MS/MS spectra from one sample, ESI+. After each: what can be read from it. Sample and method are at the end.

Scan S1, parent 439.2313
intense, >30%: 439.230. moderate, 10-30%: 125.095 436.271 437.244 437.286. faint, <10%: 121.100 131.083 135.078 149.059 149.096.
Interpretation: Unassigned. tR 5.0 min.

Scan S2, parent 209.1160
intense, >30%: 105.033 [C7H5O+] 149.059 [C9H9O2+ (C3H8O lost)]. moderate, 10-30%: 95.050 [C6H7O+]. faint, <10%: 77.041 81.071 [C6H9+] 91.055 [C7H7+] 93.072 105.069 [C8H9+] 106.036 107.084 [C8H11+].
Interpretation: Likely formula C12H16O3 ([M+H]+, ion C12H17O3+). A better scan would help confirm this. tR 4.2 min.
Ranked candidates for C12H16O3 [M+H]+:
2-propoxyethyl benzoate, CCCOCCOC(=O)c1ccccc1 30%
2-propan-2-yloxyethyl benzoate, CC(C)OCCOC(=O)c1ccccc1 8%
something else 62%

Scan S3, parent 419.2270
intense, >30%: 83.087 [C6H11+] 125.095 [C8H13O+] 157.085 [C8H13O3+] 175.096 [C8H15O4+] 189.111 [C9H17O4+] 213.111 [C11H17O4+] 227.126 [C12H19O4+] 231.121 [C11H19O5+] 245.138 [C12H21O5+] 401.216 [C20H33O8+ (H2O lost)].
Interpretation: Tentative composition C20H35O9+. tR 4.7 min.

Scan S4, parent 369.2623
intense, >30%: 277.215 [C18H29O2+ (C3H8O3 lost)] 367.206. moderate, 10-30%: 81.070 [C6H9+] 95.086 [C7H11+] 105.070 [C8H9+] 109.101 [C8H13+] 119.085 [C9H11+] 151.111 [C10H15O+] 165.126 [C11H17O+] 229.142 [C12H21O4+].
Interpretation: Likely formula C21H36O5 ([M+H]+, ion C21H37O5+). tR 4.5 min.

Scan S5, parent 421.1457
intense, >30%: 421.146 [precursor]. moderate, 10-30%: 109.101 [C8H13+] 229.143 269.173 419.239. faint, <10%: 149.131 155.105 173.117 [C9H17O3+] 195.137 [C12H19O2+] 277.215.
Interpretation: Tentative composition C19H26NaO9+. A better scan would help confirm this. tR 4.5 min.

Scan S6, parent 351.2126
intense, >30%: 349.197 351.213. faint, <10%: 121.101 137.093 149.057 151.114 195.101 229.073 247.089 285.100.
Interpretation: The ion is C20H31O5+. A better scan would help confirm this. tR 4.9 min.

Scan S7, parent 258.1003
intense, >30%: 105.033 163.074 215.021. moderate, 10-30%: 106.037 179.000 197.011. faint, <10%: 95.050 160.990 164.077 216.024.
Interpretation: Reads as calcium adduct ion (CaC10H20NO4+). tR 4.5 min.

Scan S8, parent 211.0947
intense, >30%: 105.034 [C7H5O+ benzoyl] 149.059 [C9H9O2+ from *CCOC(=O)c1ccccc1]. moderate, 10-30%: 77.039 [C6H5+ phenyl] 95.049 [C6H7O+]. faint, <10%: 95.085 [C7H11+] 106.038 175.062 185.082 201.079 203.094.
Interpretation: [M+H]+ of C11H14O4, probably 2-(2-Hydroxyethoxy)ethyl benzoate, O=C(OCCOCCO)c1ccccc1. tR 4.2 min.
Ranked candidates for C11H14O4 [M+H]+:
2-(2-Hydroxyethoxy)ethyl benzoate, O=C(OCCOCCO)c1ccccc1 73%
something else 27%

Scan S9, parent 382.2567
intense, >30%: 290.211 [C18H28NO2+ (C3H8O3 lost)] 382.258 [precursor]. moderate, 10-30%: 291.213 308.222 [C18H30NO3+ (C3H6O2 lost)]. faint, <10%: 151.075 179.128 [C8H19O4+] 262.215 [C17H28NO+] 309.222 364.247 [C21H34NO4+ (H2O lost)] 380.213.
Interpretation: Likely formula C21H35NO5 ([M+H]+, ion C21H36NO5+). tR 4.1 min.

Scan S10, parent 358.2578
intense, >30%: 105.033 [C7H5O+] 163.075 [C10H11O2+]. moderate, 10-30%: 209.116. faint, <10%: 95.085 [C7H11+] 125.059 [C7H9O2+] 131.085 [C10H11+] 135.080 [C9H11O+] 149.058 [C9H9O2+] 164.075 175.110 [C12H15O+].
Interpretation: Tentative composition C19H36NO5+. A better scan would help confirm this. tR 4.4 min.

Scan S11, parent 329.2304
intense, >30%: 149.059 [C9H9O2+]. moderate, 10-30%: 105.033 [C7H5O+] 109.101 [C8H13+] 139.112 [C9H15O+] 157.122 [C9H17O2+] 193.121 211.132 [C12H19O3+] 293.210 [C18H29O3+ (2 H2O lost)]. faint, <10%: 95.085 [C7H11+] 133.101 [C10H13+].
Interpretation: Tentatively the lipid FA 18:2;O3 (C18H32O5, [M+H]+). tR 5.0 min.

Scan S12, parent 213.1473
intense, >30%: 105.034 [C7H5O+] 149.059. moderate, 10-30%: 79.055 [C6H7+] 81.071 [C6H9+] 91.054 [C7H7+] 93.070 [C7H9+] 95.050 [C6H7O+] 95.086 [C7H11+] 107.086 [C8H11+] 131.085 [C10H11+ (C2H10O3 lost)].
Interpretation: The ion is C12H21O3+. A better scan would help confirm this. tR 4.7 min.

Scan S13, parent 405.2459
intense, >30%: 97.101 [C7H13+] 125.095 [C8H13O+] 171.100 [C9H15O3+] 189.111 [C9H17O4+] 217.143 [C11H21O4+] 227.127 [C12H19O4+] 245.137 [C12H21O5+] 387.236 [C20H35O7+ (H2O lost)]. moderate, 10-30%: 107.085 [C8H11+] 369.226 [C20H33O6+ (2 H2O lost)].
Interpretation: Tentative composition C20H37O8+. tR 4.7 min.

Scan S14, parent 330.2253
intense, >30%: 149.059 [C9H9O2+] 209.115. moderate, 10-30%: 105.033 [C7H5O+] 125.060 [C7H9O2+]. faint, <10%: 127.111 [C8H15O+] 163.110 [C11H15O+] 181.122 [C11H17O2+] 191.106 210.119 295.190 [C17H27O4+ (H2O + NH3 lost)].
Interpretation: Likely formula C17H28O5 ([M+NH4]+, ion C17H32NO5+). A better scan would help confirm this. tR 4.3 min.

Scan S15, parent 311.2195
intense, >30%: 105.034 [C7H5O+] 149.058 [C9H9O2+]. moderate, 10-30%: 123.081 [C8H11O+] 125.059 [C7H9O2+] 125.096 [C8H13O+]. faint, <10%: 107.086 [C8H11+] 147.116 [C11H15+] 149.096 [C10H13O+] 151.113 [C10H15O+] 209.116 [C12H17O3+].
Interpretation: Tentative composition C18H31O4+. tR 4.4 min.

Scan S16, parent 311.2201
intense, >30%: 105.034 [C7H5O+] 149.059 [C9H9O2+]. moderate, 10-30%: 93.070 [C7H9+] 107.084 [C8H11+] 119.085 [C9H11+] 125.095 [C8H13O+] 149.094 [C10H13O+] 151.111 [C10H15O+] 165.089 [C10H13O2+] 293.212 [C18H29O3+ (H2O lost)].
Interpretation: Tentative composition C18H31O4+. A better scan would help confirm this. tR 5.0 min.

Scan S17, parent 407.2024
intense, >30%: 251.124 [C14H19O4+] 407.202 [precursor]. moderate, 10-30%: 109.064 [C7H9O+] 293.138 [C16H21O5+] 389.193 [C22H29O6+ (H2O lost)] 405.184. faint, <10%: 149.059 [C9H9O2+] 227.128 [C12H19O4+] 245.136 [C12H21O5+] 252.126.
Interpretation: Tentative composition C22H31O7+. A better scan would help confirm this. tR 4.2 min.

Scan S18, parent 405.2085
intense, >30%: 97.100 [C7H13+] 123.080 [C8H11O+] 125.059 [C7H9O2+] 125.095 [C8H13O+] 143.069 [C7H11O3+] 199.095 [C10H15O4+] 217.104 [C10H17O5+] 227.126 [C12H19O4+] 245.136 [C12H21O5+] 387.202 [C19H31O8+ (H2O lost)].
Interpretation: Tentative composition C19H33O9+. tR 4.4 min.

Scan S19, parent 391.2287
intense, >30%: 83.086 [C6H11+] 97.102 [C7H13+] 111.080 [C7H11O+] 125.095 [C8H13O+] 157.085 [C8H13O3+] 213.111 [C11H17O4+] 217.143 [C11H21O4+] 231.122 [C11H19O5+] 245.136 [C12H21O5+] 373.223 [C19H33O7+ (H2O lost)].
Interpretation: Tentative composition C19H35O8+. tR 4.4 min.

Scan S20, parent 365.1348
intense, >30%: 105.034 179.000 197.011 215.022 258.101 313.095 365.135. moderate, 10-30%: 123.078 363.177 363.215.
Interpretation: Tentative composition C20H22NaO5+. A better scan would help confirm this. tR 4.5 min.

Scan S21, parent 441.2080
intense, >30%: 441.208 [precursor]. moderate, 10-30%: 211.092 [C9H16NaO4+]. faint, <10%: 105.034 [C7H5O+] 125.097 [C8H13O+] 189.113 [C9H17O4+] 197.078 215.022 267.119 438.286 439.234.
Interpretation: Tentative composition C20H34NaO9+. tR 4.6 min.

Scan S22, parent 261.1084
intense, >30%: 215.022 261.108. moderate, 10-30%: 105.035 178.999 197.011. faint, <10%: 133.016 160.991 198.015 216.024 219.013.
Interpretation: Tentative composition C13H18NaO4+. Another ion of the same compound would help confirm this. tR 4.5 min.

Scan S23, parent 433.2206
intense, >30%: 107.049 [C7H7O+] 131.048 [C9H7O+] 133.064 [C9H9O+] 433.220 [precursor]. moderate, 10-30%: 157.064 [C11H9O+] 203.065 209.115 [C12H17O3+] 213.114 227.126 [C12H19O4+] 307.168 [C21H23O2+].
Interpretation: Likely formula C24H32O7 ([M+H]+, ion C24H33O7+). A better scan would help confirm this. tR 4.1 min.

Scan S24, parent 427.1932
intense, >30%: 425.215 427.192 [precursor]. moderate, 10-30%: 209.076 [C9H14NaO4+] 425.247. faint, <10%: 123.084 139.111 [C9H15O+] 153.091 [C9H13O2+] 163.112 [C11H15O+] 165.090 [C10H13O2+] 351.213.
Interpretation: The ion is C19H32NaO9+. Another ion of the same compound would help confirm this. tR 4.4 min.

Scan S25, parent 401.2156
intense, >30%: 97.102 [C7H13+] 125.095 [C8H13O+] 153.091 [C9H13O2+] 189.111 [C9H17O4+] 217.142 [C11H21O4+] 227.126 [C12H19O4+] 245.136 [C12H21O5+]. moderate, 10-30%: 83.087 [C6H11+] 111.081 [C7H11O+] 171.101 [C9H15O3+].
Interpretation: Tentative composition C20H33O8+. tR 4.7 min.

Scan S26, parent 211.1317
intense, >30%: 105.033 [C7H5O+] 149.059 [C9H9O2+ (C3H10O lost)]. moderate, 10-30%: 77.040 [C6H5+] 81.071 [C6H9+] 83.050 [C5H7O+] 91.055 [C7H7+] 95.050 [C6H7O+] 105.069 [C8H9+]. faint, <10%: 79.056 [C6H7+] 81.036.
Interpretation: Likely formula C12H18O3 ([M+H]+, ion C12H19O3+). tR 5.0 min.

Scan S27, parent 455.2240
intense, >30%: 455.224 [precursor]. moderate, 10-30%: 211.092 [C9H16NaO4+] 267.118. faint, <10%: 125.096 [C8H13O+] 171.101 [C9H15O3+] 189.112 [C9H17O4+] 227.126 245.137 268.122 453.278.
Interpretation: Tentative composition C21H36NaO9+. tR 4.8 min.

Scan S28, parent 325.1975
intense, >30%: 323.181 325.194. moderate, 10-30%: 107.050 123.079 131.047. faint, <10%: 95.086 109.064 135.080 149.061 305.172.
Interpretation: Ranked ion formulas (unconfirmed): C13H29N2O7+ 0.16. By mass alone: 95.086 C7H11+. tR 4.1 min.

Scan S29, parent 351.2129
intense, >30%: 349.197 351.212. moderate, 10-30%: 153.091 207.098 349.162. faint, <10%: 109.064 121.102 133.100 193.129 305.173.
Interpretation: Tentative composition C20H31O5+. A better scan would help confirm this. tR 4.2 min.

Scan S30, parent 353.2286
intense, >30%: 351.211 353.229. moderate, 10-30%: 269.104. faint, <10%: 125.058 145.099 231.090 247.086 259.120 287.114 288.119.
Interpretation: Tentative composition C20H33O5+. A better scan would help confirm this. tR 4.7 min.

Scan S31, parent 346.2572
intense, >30%: 105.033 [C7H5O+] 106.035 107.047 [C7H7O+] 109.100 [C8H13+] 125.095 [C8H13O+] 147.116 [C11H15+] 163.075 [C10H11O2+] 163.112 [C11H15O+] 164.078 173.060.
Interpretation: Tentative composition C18H36NO5+. A better scan would help confirm this. tR 4.1 min.

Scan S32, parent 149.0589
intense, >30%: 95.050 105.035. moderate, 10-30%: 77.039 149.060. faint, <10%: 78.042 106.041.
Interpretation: The ion is C9H9O2+. Some main peaks are unassigned, so the spectrum may be mixed. tR 4.8 min.

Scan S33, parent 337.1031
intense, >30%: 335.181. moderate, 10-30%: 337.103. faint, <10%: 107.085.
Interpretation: The ion is C18H18NaO5+. A better scan would help confirm this. Some main peaks are unassigned, so the spectrum may be mixed. tR 4.3 min.

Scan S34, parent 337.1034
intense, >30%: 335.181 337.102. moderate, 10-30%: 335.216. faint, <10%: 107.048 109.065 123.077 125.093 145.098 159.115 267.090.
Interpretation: Tentative composition C18H18NaO5+. A better scan would help confirm this. tR 4.9 min.

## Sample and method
Organism or sample type: Homo sapiens
Mass spectrometer: maXis
Preparation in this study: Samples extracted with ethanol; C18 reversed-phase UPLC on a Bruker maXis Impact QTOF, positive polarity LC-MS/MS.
Method: C18 RP-UPLC maXis Impact positive mode
Material: oral cavity swab
Clinical group: healthy late preterm infant
